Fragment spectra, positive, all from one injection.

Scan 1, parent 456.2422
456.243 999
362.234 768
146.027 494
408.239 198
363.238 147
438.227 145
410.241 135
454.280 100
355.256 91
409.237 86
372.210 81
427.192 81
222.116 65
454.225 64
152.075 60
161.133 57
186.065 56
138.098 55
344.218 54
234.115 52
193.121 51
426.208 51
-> Ion formula probably C23H38NO6S+. Estimated probability 0.51. tR 5.2 min.
Structure candidates for C23H37NO6S [M+H]+, most likely first: 20-Hydroxy-leukotriene E4, NC(CSC(C=CC=CC=CCC=CCCCCCO)C(O)CCCC(=O)O)C(=O)O 14%; none of these 86%
Peak formulas, by exact mass: 146.027 C5H8NO2S+; 152.075 C5H14NO2S+; 161.133 C12H17+; 222.116 C9H20NO3S+; 362.234 C21H32NO4+; 408.239 C22H34NO6+; 456.243 precursor

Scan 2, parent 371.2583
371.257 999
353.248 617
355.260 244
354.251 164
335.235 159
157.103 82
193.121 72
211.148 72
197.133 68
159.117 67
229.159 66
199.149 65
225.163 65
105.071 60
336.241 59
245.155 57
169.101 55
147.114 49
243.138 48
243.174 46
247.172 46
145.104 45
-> Precursor loses H2O to 353.248. Fragments with one fitting formula: 159.117 C12H15+, 105.071 C8H9+. tR 5.2 min.

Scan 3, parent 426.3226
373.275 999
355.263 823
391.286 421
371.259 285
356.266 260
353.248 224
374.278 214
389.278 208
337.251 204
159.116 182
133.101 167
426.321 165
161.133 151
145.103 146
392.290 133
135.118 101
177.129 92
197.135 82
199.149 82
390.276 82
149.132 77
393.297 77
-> Ion C24H44NO5+, likely [M+NH4]+ of C24H40O5; structure open. Class: Steroids and steroid derivatives. Estimated probability 0.95. tR 5.3 min.
Structure candidates for C24H40O5 [M+NH4]+, most likely first: Muricholic acid, CC(CCC(=O)O)C1CCC2C3C(O)C(O)C4CC(O)CCC4(C)C3CCC12C 13%; 3alpha,11beta,12beta-Trihydroxy-5beta-cholan-24-oic Acid, CC(CCC(=O)O)C1CCC2C3CCC4CC(O)CCC4(C)C3C(O)C(O)C12C 5%; 3a,4b,12a-Trihydroxy-5b-cholanoic acid, CC(CCC(=O)O)C1CCC2C3CCC4C(O)C(O)CCC4(C)C3CC(O)C12C 4%; avicholic acid, CC(CCC(=O)O)C1C(O)CC2C3C(O)CC4CC(O)CCC4(C)C3CCC21C 4%; 1beta,3alpha,7alpha-Trihydroxy-5beta-cholan-24-oic Acid, CC(CCC(=O)O)C1CCC2C3C(O)CC4CC(O)CC(O)C4(C)C3CCC12C 4%; none of these 70%
Peak formulas, by exact mass: 133.101 C10H13+; 135.118 C10H15+; 149.132 C11H17+; 161.133 C12H17+; 177.129 C12H17O+; 199.149 C15H19+; 355.263 C24H35O2+; 373.275 C24H37O3+; 391.286 C24H39O4+; 426.321 precursor

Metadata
Source: Mus musculus
Instrument: maXis
Preparation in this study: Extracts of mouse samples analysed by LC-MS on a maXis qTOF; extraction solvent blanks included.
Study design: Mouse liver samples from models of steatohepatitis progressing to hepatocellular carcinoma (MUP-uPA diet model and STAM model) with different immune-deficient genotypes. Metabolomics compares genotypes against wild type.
Model: MUP-uPA
Genotype: wild type
Dataset: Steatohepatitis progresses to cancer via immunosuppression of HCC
Keywords: HCC, NAFLD, NASH
Repository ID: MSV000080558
